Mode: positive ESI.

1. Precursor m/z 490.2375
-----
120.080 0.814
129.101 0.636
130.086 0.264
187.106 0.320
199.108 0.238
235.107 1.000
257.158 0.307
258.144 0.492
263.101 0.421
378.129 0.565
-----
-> No formula scored well. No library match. Eluted at 209 s.

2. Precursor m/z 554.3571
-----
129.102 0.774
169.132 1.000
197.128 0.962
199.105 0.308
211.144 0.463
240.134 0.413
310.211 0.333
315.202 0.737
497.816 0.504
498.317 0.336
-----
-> No formula scored well. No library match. Eluted at 217 s.

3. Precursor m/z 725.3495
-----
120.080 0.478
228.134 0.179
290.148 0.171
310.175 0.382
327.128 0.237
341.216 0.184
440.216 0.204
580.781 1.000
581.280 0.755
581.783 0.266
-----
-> By mass alone: 120.080 C8H10N+. No formula scored well. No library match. Eluted at 219 s.

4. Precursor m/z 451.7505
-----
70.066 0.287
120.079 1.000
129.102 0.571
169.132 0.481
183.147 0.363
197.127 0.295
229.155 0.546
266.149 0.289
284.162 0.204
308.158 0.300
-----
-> By mass alone: 70.066 C4H8N+. No formula scored well. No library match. Eluted at 220 s.

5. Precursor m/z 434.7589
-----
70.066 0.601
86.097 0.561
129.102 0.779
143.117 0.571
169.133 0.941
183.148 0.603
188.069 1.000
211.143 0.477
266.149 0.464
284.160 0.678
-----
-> By mass alone: 86.097 C5H12N+, 70.066 C4H8N+. No formula scored well. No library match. Eluted at 229 s.

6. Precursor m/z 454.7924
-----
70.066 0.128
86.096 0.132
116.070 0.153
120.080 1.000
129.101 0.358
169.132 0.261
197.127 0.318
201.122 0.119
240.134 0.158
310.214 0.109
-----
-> By mass alone: 120.080 C8H10N+, 116.070 C5H10NO2+, 86.096 C5H12N+, 70.066 C4H8N+. No formula scored well. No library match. Eluted at 236 s.

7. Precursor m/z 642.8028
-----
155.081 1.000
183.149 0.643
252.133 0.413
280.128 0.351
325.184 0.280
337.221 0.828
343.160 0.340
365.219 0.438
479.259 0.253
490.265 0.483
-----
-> No formula scored well. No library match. Eluted at 239 s.

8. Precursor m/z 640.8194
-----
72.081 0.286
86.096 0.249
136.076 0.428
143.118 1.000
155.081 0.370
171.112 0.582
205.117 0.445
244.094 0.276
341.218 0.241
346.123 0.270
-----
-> By mass alone: 86.096 C5H12N+, 72.081 C4H10N+. No formula scored well. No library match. Eluted at 241 s.

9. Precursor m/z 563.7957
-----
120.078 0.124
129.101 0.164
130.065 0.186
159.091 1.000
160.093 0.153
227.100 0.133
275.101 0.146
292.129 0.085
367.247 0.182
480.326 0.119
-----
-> By mass alone: 130.065 C9H8N+. No formula scored well. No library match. Eluted at 242 s.

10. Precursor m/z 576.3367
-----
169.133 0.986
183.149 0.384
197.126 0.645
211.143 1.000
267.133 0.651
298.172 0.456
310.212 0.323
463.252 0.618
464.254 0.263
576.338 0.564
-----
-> No formula scored well. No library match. Eluted at 243 s.

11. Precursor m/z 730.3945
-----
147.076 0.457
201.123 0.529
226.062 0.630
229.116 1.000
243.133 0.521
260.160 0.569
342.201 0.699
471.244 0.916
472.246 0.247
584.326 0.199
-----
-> By mass alone: 147.076 C5H11N2O3+. No formula scored well. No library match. Eluted at 245 s.

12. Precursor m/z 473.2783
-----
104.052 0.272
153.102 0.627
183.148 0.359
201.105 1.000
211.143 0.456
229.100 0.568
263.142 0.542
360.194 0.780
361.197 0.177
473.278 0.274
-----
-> C22H41N4O5S+; most likely C22H40N4O5S as [M+H]+. No structure assigned. Estimated probability 0.99. Eluted at 249 s.
Candidates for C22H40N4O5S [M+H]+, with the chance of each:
- CCC(C)C(N)C(=O)N1CCCC1C(=O)NC(CCSC)C(=O)NC(CC(C)C)C(=O)O (in silico): 0.04
- CCC(C)C(N)C(=O)N1CCCC1C(=O)NC(CCSC)C(=O)NC(C(=O)O)C(C)CC (in silico): 0.04
- CCC(C)C(NC(=O)C(CCSC)NC(=O)C1CCCN1C(=O)C(N)CC(C)C)C(=O)O (in silico): 0.03
- none of these: 0.89
Peaks:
- 153.102: C8H13N2O+
- 211.143: C11H19N2O2+
- 229.100: C10H17N2O2S+
- 360.194: C16H30N3O4S+
- 473.278: C22H41N4O5S+ precursor

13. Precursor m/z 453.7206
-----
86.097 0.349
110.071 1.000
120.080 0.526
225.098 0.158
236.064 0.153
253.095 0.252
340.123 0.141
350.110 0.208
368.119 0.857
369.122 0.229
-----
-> By mass alone: 110.071 C5H8N3+, 86.097 C5H12N+. No formula scored well. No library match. Eluted at 262 s.

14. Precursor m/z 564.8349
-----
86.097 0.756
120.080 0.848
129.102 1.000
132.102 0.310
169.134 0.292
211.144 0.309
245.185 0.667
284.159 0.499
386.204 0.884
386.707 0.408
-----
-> By mass alone: 86.097 C5H12N+. No formula scored well. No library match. Eluted at 264 s.

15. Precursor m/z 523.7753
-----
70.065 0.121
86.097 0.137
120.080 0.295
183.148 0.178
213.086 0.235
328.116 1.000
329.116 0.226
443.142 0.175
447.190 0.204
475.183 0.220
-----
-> By mass alone: 120.080 C8H10N+, 86.097 C5H12N+, 70.065 C4H8N+. No formula scored well. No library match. Eluted at 286 s.

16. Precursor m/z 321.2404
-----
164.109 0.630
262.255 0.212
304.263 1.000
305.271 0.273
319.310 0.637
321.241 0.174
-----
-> Ion formula C18H34NaO3+; adduct and structure open. Another ion of the same compound would help confirm this. Eluted at 465 s.

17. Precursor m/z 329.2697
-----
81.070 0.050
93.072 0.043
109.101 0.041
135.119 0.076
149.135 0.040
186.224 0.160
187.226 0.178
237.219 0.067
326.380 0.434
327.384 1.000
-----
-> Ion formula probably C19H37O4+. This spectrum alone may not be enough to confirm it. Some main peaks are unassigned, so the spectrum may be mixed. Eluted at 475 s.

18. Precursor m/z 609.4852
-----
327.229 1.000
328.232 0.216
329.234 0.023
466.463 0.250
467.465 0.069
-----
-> Ion formula probably C38H66NaO4+. Estimated probability 0.66. Eluted at 542 s.
Peaks:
- 327.229: C20H32NaO2+

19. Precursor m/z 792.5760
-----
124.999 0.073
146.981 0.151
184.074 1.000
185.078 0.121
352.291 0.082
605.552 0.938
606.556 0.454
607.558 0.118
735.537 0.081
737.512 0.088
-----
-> Ion formula probably C42H83NO10P+. This spectrum alone may not be enough to confirm it. Estimated probability 0.57. Eluted at 560 s.
Peaks:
- 184.074: C5H15NO4P+
- 605.552: C39H73O4+

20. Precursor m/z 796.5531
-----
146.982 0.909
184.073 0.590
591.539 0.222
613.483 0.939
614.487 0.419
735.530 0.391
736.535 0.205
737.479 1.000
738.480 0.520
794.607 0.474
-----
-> Mass differences fit C3H9N to 737.479. No formula scored well. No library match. Eluted at 568 s.

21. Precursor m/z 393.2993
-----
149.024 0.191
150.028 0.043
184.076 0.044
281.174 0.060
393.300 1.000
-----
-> [M+Na]+ of C22H42O4, probably Di(2-ethylhexyl) adipate, CCCCC(CC)COC(=O)CCCCC(=O)OCC(CC)CCCC. Eluted at 582 s.

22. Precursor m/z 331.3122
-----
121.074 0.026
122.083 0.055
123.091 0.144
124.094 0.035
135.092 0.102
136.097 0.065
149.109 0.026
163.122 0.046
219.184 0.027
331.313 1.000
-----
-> By mass alone: 135.092 C8H11N2+, 123.091 C7H11N2+. No formula scored well. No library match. Eluted at 602 s.

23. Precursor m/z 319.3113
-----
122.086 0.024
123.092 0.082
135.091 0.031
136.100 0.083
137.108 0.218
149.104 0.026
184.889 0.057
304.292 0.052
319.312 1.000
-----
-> Ion formula probably C21H39N2+. Estimated probability 0.79. Eluted at 610 s.
Peaks:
- 123.092: C7H11N2+
- 135.091: C8H11N2+
- 136.100: C8H12N2+•
- 137.108: C8H13N2+
- 319.312: C21H39N2+ precursor

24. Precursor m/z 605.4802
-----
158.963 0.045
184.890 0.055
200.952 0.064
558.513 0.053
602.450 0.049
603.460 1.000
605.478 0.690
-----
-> Ranked ion formulas (unconfirmed): C37H65O6+ (score 0.16, explains 46%). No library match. Eluted at 622 s.

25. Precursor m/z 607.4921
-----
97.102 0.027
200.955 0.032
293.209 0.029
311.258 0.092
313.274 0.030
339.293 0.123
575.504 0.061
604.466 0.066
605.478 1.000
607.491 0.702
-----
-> Ranked ion formulas (unconfirmed): C35H68NaO6+ (score 0.10, explains 76%). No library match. Eluted at 645 s.

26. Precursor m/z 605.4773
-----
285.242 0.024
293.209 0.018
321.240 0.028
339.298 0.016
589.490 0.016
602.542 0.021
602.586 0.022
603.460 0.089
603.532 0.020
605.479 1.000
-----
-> Ion formula probably C35H66NaO6+. A better scan would help confirm this. Eluted at 646 s.

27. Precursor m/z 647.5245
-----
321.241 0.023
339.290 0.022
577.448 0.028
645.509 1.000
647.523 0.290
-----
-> Ion formula probably C38H72NaO6+. Eluted at 662 s.

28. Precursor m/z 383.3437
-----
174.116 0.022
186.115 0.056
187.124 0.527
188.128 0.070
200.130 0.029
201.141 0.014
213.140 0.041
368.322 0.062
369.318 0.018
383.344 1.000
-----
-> Ion formula probably C26H43N2+. Estimated probability 0.82. Eluted at 669 s.
Peaks:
- 186.115: C12H14N2+•
- 187.124: C12H15N2+
- 213.140: C14H17N2+
- 383.344: C26H43N2+ precursor

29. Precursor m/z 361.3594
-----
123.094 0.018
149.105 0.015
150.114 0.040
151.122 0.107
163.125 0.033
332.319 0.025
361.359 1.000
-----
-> Ion formula probably C24H45N2+. A better scan would help confirm this. Eluted at 679 s.

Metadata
Source given for the study: food metagenome
Acquired on: maXis
Preparation in this study: Ethanol extraction (FoodOmics protocol); C18 reversed-phase UHPLC; Bruker maXis Impact qTOF, positive polarity, MS and MS/MS.
This injection: extract: ethanol; method: C18 reversed-phase UHPLC, maXis Impact, positive mode; material: beef
Data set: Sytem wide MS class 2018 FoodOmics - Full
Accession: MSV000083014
